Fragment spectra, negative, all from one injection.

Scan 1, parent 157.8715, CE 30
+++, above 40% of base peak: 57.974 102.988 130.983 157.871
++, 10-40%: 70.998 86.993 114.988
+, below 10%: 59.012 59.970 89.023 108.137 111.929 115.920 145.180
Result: Reads as inorganic or metal-containing ion. Estimated probability 0.80. RT = 8.0 min

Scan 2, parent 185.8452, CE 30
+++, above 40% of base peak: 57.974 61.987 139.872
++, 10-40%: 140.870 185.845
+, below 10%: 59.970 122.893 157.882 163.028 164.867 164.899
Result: Reads as inorganic or metal-containing ion. Estimated probability 0.80. The spectrum may be mixed. RT = 7.7 min

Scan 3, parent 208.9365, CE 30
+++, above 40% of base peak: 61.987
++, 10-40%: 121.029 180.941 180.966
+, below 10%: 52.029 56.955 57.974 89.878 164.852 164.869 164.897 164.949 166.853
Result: Reads as inorganic or metal-containing ion. Estimated probability 0.80. RT = 7.9 min

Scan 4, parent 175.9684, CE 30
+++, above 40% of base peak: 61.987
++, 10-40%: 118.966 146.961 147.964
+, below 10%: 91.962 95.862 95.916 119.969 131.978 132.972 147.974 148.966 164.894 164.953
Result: Reads as inorganic or metal-containing ion. Estimated probability 0.80. RT = 7.8 min

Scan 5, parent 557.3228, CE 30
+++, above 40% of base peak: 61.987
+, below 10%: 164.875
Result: Best ion formula, uncertain: C26H52ClNO7P-. The selected precursor is its M+1 isotope peak. Estimated probability 0.74. RT = 7.8 min

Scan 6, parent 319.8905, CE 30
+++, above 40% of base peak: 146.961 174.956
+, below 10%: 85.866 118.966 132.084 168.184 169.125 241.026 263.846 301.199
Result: Reads as inorganic or metal-containing ion. Estimated probability 0.80. RT = 7.8 min

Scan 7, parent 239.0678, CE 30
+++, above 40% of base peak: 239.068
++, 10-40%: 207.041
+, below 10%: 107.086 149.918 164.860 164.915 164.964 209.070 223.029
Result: The ion is C10H11N2O5-. RT = 7.9 min

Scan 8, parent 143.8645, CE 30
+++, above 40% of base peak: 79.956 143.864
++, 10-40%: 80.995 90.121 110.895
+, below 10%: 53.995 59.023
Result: Reads as inorganic or metal-containing ion. This scan alone may not settle the call. Estimated probability 0.77. RT = 8.0 min

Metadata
Species: Homo sapiens
Instrument: Thermo Q Exactive Orbitrap
Method: negative mode, reversed phase
Time: 24 h
Treatment: normoxia (control)
Material: cultured cells
Strain: T24 bladder cancer cell line
Run details: sample source: T24 cells
Project: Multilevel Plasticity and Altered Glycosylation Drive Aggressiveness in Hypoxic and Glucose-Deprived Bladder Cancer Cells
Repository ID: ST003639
